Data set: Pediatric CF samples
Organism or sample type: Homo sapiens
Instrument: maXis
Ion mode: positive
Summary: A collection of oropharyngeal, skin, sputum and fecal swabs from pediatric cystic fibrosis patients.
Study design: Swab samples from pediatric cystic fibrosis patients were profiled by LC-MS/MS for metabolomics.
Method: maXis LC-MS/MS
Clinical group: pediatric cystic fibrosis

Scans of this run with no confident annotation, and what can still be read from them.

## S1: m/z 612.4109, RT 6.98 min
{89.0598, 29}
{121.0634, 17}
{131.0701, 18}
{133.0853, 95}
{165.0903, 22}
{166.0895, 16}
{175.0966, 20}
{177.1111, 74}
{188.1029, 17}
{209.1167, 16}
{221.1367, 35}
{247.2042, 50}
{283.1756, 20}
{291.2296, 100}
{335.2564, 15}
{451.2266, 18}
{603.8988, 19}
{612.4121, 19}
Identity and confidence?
Fragments with one fitting formula: 131.0701 C6H11O3+, 89.0598 C4H9O2+. Often a marker: 89.0598 (polyethylene glycol unit); isomers are possible.

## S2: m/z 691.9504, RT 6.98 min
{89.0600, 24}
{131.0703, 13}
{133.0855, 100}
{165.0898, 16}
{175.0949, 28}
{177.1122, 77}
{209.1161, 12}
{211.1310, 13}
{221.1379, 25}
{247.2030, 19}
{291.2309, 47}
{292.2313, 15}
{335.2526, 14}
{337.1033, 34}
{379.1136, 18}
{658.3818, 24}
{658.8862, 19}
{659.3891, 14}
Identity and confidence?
Fragments with one fitting formula: 133.0855 C6H13O3+, 131.0703 C6H11O3+, 89.0600 C4H9O2+. Often a marker: 133.0855 (polyethylene glycol unit), 89.0600 (polyethylene glycol unit); isomers are possible.

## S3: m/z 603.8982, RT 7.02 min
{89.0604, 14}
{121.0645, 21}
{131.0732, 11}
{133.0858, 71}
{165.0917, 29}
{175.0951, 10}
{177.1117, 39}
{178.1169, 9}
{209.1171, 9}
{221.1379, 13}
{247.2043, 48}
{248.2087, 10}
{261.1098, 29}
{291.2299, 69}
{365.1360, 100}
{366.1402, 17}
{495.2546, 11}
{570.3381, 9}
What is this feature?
Fragments with one fitting formula: 133.0858 C6H13O3+, 121.0645 C8H9O+. Often a marker: 133.0858 (polyethylene glycol unit); isomers are possible.

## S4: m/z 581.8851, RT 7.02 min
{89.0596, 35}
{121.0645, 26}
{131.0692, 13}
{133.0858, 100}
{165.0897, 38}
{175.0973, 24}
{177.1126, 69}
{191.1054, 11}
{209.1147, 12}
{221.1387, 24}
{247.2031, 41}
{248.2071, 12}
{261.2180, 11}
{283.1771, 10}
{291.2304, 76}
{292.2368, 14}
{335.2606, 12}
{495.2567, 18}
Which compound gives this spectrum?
Fragments with one fitting formula: 133.0858 C6H13O3+, 121.0645 C8H9O+, 89.0596 C4H9O2+. Often a marker: 133.0858 (polyethylene glycol unit), 89.0596 (polyethylene glycol unit); isomers are possible.

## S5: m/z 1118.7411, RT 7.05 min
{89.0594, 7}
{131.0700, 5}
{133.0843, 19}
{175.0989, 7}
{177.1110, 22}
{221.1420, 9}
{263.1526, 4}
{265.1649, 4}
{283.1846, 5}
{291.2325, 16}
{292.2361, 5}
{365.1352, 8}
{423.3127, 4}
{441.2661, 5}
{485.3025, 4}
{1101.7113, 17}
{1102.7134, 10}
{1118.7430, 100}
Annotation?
Neutral losses: NH3 to 1101.7113. Fragments with one fitting formula: 131.0700 C6H11O3+, 89.0594 C4H9O2+. Often a marker: 89.0594 (polyethylene glycol unit); isomers are possible.

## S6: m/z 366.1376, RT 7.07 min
{105.0328, 84} <C7H5O+>
{105.0587, 5}
{106.0349, 21}
{121.0982, 4}
{135.1150, 4}
{138.0530, 5}
{163.0764, 14}
{164.0760, 6}
{164.9817, 7}
{195.1772, 4}
{201.0647, 4}
{215.0228, 5}
{219.0147, 6}
{223.0204, 4}
{243.0988, 19}
{256.0695, 6}
{321.0425, 4}
{366.1364, 100} <C14H24NO10+ precursor>
Annotation?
Tentative composition C14H24NO10+. Possibly formed in the source.

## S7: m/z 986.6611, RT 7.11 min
{133.0860, 60} <C6H13O3+>
{163.0738, 31}
{175.0948, 22}
{177.1132, 16}
{209.1138, 13}
{219.1207, 9}
{221.1358, 9}
{247.2030, 16}
{273.2221, 8}
{291.2307, 33} <C19H31O2+>
{292.2355, 8}
{335.2589, 8} <C21H35O3+>
{365.1371, 20} <C22H21O5+>
{445.3659, 13} <C29H49O3+>
{691.3228, 9}
{969.6313, 17} <C49H93O18+ loss of NH3>
{970.6392, 14}
{986.6558, 100} <C49H96NO18+ precursor>
What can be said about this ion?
Ion C49H96NO18+, likely [M+NH4]+ of C49H92O18; structure open.
Possible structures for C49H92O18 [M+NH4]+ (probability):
  CCCCCCCCCc1ccc(OCCOCCOCCOCCOCCOCCOCCOCCOCCOCCOCCOCCOCCOCCOCCOCCOCCO)cc1: 0.32
  CCCCCC(C)(CC)c1ccc(OCCOCCOCCOCCOCCOCCOCCOCCOCCOCCOCCOCCOCCOCCOCCOCCOCCO)cc1: 0.03
  not listed: 0.65

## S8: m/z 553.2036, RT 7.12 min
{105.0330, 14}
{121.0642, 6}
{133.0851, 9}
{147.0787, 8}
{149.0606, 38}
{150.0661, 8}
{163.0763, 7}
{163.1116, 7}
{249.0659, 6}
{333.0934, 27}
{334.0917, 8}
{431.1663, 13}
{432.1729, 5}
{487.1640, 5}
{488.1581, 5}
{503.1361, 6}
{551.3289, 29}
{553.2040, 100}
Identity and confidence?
Tentative composition C28H34NaO10+. This scan alone may not settle the call.

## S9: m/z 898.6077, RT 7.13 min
{89.0593, 14} <C4H9O2+>
{133.0853, 73} <C6H13O3+>
{165.0924, 17}
{175.0945, 17}
{177.1112, 65} <C8H17O4+>
{209.1154, 10}
{219.1221, 12} <C10H19O5+>
{221.1358, 13}
{247.2033, 22}
{265.1577, 11} <C19H21O+>
{273.2191, 17} <C19H29O+>
{291.2308, 67} <C19H31O2+>
{292.2379, 10} <C19H32O2+•>
{317.2428, 13}
{335.2570, 18} <C21H35O3+>
{881.5804, 26} <C45H85O16+ loss of NH3>
{882.5913, 16}
{898.6064, 100} <C45H88NO16+ precursor>
What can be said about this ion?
[M+NH4]+ of C45H84O16; best candidate, uncertain: CCCCCCCCCc1ccc(OCCOCCOCCOCCOCCOCCOCCOCCOCCOCCOCCOCCOCCOCCOCCO)cc1. This scan alone may not settle the call.
Possible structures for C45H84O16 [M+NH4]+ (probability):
  CCCCCCCCCc1ccc(OCCOCCOCCOCCOCCOCCOCCOCCOCCOCCOCCOCCOCCOCCOCCO)cc1: 0.62
  not listed: 0.38

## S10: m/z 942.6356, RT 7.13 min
{87.0466, 6}
{89.0610, 16}
{131.0730, 11}
{133.0852, 35} <C6H13O3+>
{175.0937, 7}
{177.1118, 39} <C8H17O4+>
{193.1158, 6}
{209.1158, 5} <C12H17O3+>
{221.1397, 10} <C13H19NO2+•>
{247.2083, 7}
{273.2156, 6}
{291.2305, 23} <C19H31O2+>
{335.2534, 7}
{365.1336, 14}
{397.2387, 8} <C28H31NO+•>
{925.6189, 22}
{926.6140, 7}
{942.6317, 100} <C47H92NO17+ precursor>
What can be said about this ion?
Tentative composition C47H92NO17+.

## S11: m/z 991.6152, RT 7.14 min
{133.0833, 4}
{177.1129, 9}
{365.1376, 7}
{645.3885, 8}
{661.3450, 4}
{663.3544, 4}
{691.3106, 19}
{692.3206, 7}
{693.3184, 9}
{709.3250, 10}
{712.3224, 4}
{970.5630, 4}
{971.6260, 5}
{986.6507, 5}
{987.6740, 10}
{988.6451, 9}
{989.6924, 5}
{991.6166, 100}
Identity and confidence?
Tentative composition C49H92NaO18+. Another ion of the same compound would help confirm this.

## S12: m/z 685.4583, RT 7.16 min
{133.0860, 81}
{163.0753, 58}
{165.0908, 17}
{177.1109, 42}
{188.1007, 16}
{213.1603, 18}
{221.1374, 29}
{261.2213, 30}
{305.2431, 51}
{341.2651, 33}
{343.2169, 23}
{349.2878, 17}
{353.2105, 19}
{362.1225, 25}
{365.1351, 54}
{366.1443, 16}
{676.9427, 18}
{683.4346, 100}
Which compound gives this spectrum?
Fragments with one fitting formula: 133.0860 C6H13O3+. Often a marker: 133.0860 (polyethylene glycol unit); isomers are possible.

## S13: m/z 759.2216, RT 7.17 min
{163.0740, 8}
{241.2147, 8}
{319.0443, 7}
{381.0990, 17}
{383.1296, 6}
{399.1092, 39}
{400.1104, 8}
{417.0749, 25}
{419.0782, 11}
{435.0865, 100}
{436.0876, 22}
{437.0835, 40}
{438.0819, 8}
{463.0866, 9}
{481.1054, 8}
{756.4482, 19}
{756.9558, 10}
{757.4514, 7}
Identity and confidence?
Not annotated.

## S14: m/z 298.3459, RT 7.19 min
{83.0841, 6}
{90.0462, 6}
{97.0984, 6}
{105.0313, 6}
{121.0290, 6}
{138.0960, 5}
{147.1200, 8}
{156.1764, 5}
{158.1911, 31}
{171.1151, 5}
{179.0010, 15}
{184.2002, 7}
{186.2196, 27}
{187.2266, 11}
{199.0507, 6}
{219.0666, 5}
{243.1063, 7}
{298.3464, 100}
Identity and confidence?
Tentative composition C20H44N+.

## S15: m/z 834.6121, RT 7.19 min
{89.0590, 27} <C4H9O2+>
{101.0593, 22} <C5H9O2+>
{117.0906, 20} <C6H13O2+>
{133.0851, 77} <C6H13O3+>
{175.0928, 11}
{177.1117, 28} <C8H17O4+>
{221.1381, 17} <C10H21O5+>
{291.2273, 9}
{315.2881, 11} <C19H39O3+>
{353.2175, 9} <C16H33O8+>
{365.1315, 33}
{367.1491, 9}
{817.5935, 19}
{818.5890, 16}
{831.4838, 32}
{832.4875, 18}
{832.5898, 16}
{834.6115, 100} <C41H88NO15+ precursor>
Which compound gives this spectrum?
Tentative composition C41H88NO15+. This scan alone may not settle the call.
Possible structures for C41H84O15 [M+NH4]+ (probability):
  CCCCCCCCCCCCCOCCOCCOCCOCCOCCOCCOCCOCCOCCOCCOCCOCCOCCOCCO: 0.13
  not listed: 0.87
